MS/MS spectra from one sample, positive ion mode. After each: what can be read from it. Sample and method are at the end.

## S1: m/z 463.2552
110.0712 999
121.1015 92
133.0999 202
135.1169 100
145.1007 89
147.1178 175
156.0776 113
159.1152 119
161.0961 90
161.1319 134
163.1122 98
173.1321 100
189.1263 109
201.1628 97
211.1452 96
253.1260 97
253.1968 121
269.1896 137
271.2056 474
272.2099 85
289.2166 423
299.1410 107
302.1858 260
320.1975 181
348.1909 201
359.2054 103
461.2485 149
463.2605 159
Small ions: 147.1178 C11H15+, 135.1169 C10H15+, 121.1015 C9H13+. Formula candidates: C22H39O10+ (88% of fragment height). Eluted at 265 s.

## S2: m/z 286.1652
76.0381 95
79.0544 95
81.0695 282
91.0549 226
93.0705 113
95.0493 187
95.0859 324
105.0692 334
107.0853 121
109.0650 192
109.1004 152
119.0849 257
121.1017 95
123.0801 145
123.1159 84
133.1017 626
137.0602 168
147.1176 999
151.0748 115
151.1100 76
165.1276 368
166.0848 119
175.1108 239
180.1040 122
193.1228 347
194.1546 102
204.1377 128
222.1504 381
A weak lead: FA 12:2;O2 amide of glycine, C14H23NO5, [M+H]+. Eluted at 282 s.
Assigned peaks: 76.0381 C2H6NO2+; 79.0544 C6H7+; 81.0695 C6H9+; 91.0549 C7H7+; 93.0705 C7H9+; 95.0493 C6H7O+; 95.0859 C7H11+; 105.0692 C8H9+; 107.0853 C8H11+; 109.0650 C7H9O+; 109.1004 C8H13+; 119.0849 C9H11+; 121.1017 C9H13+; 123.0801 C8H11O+; 123.1159 C9H15+; 133.1017 C10H13+; 137.0602 C8H9O2+; 147.1176 C11H15+; 151.0748 C9H11O2+; 165.1276 C11H17O+; 166.0848 C9H12NO2+; 175.1108 C12H15O+; 193.1228 C12H17O2+; 194.1546 C12H20NO+; 204.1377 C13H18NO+; 222.1504 C13H20NO2+

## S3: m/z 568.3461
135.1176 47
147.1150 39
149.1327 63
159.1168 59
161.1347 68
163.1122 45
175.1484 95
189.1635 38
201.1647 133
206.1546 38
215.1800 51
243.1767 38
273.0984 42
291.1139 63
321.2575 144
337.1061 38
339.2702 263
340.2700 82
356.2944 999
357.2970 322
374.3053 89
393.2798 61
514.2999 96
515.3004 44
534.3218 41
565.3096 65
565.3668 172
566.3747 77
Ion C30H50NO9+, likely [M+H]+ of C30H49NO9; structure open. Eluted at 291 s.
Ranked candidates for C30H49NO9 [M+H]+: 0.17 CC(CCC(N)=O)C1CCC2C3C(O)CC4CC(OC5OC(C(=O)O)C(O)C(O)C5O)CCC4(C)C3CCC12C (in silico); 0.83 none of these
Assigned peaks: 135.1176 C10H15+; 149.1327 C11H17+; 159.1168 C12H15+; 163.1122 C11H15O+; 175.1484 C13H19+; 201.1647 C15H21+; 215.1800 C16H23+; 273.0984 C12H17O7+; 339.2702 C24H35O+; 356.2944 C24H38NO+; 374.3053 C24H40NO2+; 393.2798 C27H37O2+; 514.2999 C26H44NO9+

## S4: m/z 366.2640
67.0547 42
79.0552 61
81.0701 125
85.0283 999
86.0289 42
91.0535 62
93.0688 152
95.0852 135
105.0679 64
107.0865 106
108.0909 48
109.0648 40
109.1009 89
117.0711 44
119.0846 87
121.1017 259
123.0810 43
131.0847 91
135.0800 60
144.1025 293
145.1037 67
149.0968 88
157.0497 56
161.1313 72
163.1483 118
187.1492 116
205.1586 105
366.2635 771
A weak lead: CAR 14:3, C21H35NO4, [M+H]+. Eluted at 319 s.
Assigned peaks: 67.0547 C5H7+; 79.0552 C6H7+; 81.0701 C6H9+; 85.0283 C4H5O2+; 91.0535 C7H7+; 93.0688 C7H9+; 95.0852 C7H11+; 107.0865 C8H11+; 109.0648 C7H9O+; 109.1009 C8H13+; 117.0711 C9H9+; 119.0846 C9H11+; 121.1017 C9H13+; 123.0810 C8H11O+; 131.0847 C10H11+; 135.0800 C9H11O+; 144.1025 C7H14NO2+; 149.0968 C10H13O+; 157.0497 C7H9O4+; 161.1313 C12H17+; 163.1483 C12H19+; 187.1492 C14H19+; 205.1586 C14H21O+; 366.2635 C21H36NO4+ (precursor)

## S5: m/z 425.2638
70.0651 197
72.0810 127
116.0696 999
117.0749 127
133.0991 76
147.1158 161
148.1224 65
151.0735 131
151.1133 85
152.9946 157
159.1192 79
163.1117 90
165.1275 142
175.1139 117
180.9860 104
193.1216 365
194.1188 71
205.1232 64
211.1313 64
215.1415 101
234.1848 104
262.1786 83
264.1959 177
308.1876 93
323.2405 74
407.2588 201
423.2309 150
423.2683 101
Small ions: 116.0696 C5H10NO2+, 72.0810 C4H10N+, 70.0651 C4H8N+. Often a marker: 70.0651 (proline immonium); isomers are possible. Eluted at 326 s.

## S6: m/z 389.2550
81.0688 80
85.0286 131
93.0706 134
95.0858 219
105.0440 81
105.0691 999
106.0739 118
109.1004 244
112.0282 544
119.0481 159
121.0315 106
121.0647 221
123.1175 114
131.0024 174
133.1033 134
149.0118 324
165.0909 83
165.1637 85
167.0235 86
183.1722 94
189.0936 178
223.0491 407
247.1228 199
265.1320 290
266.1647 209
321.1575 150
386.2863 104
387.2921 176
Small ions: 165.1637 C12H21+, 123.1175 C9H15+, 95.0858 C7H11+, 93.0706 C7H9+, 85.0286 C4H5O2+. Eluted at 334 s.

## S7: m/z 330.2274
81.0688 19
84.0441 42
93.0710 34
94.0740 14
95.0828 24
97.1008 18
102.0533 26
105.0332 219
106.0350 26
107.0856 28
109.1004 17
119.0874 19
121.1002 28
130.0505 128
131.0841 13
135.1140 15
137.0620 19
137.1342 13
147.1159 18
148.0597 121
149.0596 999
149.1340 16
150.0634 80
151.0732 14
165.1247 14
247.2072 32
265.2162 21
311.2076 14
Best ion formula, uncertain: C17H32NO5+. This spectrum alone may not be enough to confirm it. Eluted at 350 s.
Assigned peaks: 105.0332 C7H5O+; 149.0596 C9H9O2+

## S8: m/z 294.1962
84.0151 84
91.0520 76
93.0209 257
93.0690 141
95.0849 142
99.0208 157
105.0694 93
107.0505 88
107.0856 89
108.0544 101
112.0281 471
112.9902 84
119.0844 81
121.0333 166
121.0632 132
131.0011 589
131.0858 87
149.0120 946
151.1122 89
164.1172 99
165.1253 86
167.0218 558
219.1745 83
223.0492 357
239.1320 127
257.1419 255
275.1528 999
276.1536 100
Small ions: 131.0858 C10H11+, 107.0856 C8H11+. Eluted at 382 s.

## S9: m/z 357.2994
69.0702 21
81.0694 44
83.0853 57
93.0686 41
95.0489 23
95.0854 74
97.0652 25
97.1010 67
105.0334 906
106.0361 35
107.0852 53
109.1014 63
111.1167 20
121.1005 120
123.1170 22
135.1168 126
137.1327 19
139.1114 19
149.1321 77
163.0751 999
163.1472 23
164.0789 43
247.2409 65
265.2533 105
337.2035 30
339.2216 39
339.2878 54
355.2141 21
The ion is C21H41O4+. Eluted at 407 s.
Assigned peaks: 81.0694 C6H9+; 83.0853 C6H11+; 93.0686 C7H9+; 95.0854 C7H11+; 97.1010 C7H13+; 105.0334 C7H5O+; 107.0852 C8H11+; 109.1014 C8H13+; 121.1005 C9H13+; 135.1168 C10H15+; 149.1321 C11H17+; 247.2409 C18H31+; 265.2533 C18H33O+; 339.2878 C21H39O3+

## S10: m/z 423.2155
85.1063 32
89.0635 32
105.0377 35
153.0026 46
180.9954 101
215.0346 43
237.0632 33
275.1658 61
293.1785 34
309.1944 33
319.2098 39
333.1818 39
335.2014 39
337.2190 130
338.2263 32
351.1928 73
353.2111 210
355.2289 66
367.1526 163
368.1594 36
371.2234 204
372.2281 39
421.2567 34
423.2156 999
Precursor loses C4H8 to 367.1526. Formula candidates: C18H35N2O7S+ (86% of fragment height). Eluted at 420 s.

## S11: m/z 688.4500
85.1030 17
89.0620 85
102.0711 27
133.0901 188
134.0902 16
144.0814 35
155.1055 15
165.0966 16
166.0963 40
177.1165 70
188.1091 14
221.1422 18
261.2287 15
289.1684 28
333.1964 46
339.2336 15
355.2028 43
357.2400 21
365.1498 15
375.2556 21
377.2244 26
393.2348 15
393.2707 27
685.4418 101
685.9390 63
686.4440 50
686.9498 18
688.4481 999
Small ions: 144.0814 C10H10N+. Eluted at 430 s.

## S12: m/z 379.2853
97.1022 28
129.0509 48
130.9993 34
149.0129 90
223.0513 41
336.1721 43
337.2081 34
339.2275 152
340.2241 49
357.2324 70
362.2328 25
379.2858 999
Best ion formula, uncertain: C23H39O4+. A better scan would help confirm this. Eluted at 486 s.

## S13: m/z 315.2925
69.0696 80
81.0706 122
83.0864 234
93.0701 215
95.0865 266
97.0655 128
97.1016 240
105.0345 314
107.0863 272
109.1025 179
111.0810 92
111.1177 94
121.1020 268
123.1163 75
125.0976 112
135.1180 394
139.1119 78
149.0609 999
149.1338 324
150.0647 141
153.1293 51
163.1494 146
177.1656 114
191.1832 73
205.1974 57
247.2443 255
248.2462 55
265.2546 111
Best ion formula, uncertain: C19H39O3+. Another ion of the same compound would help confirm this. Eluted at 491 s.
Assigned peaks: 69.0696 C5H9+; 81.0706 C6H9+; 83.0864 C6H11+; 93.0701 C7H9+; 95.0865 C7H11+; 97.0655 C6H9O+; 97.1016 C7H13+; 107.0863 C8H11+; 109.1025 C8H13+; 111.0810 C7H11O+; 111.1177 C8H15+; 121.1020 C9H13+; 123.1163 C9H15+; 135.1180 C10H15+; 139.1119 C9H15O+; 149.1338 C11H17+; 163.1494 C12H19+; 265.2546 C18H33O+

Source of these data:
Source: Homo sapiens
Instrument: maXis
Preparation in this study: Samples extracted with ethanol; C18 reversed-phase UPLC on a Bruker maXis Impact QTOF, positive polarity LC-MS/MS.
Sample metadata: method: C18 RP-UPLC maXis Impact positive mode; material: feces; clinical group: healthy late preterm infant
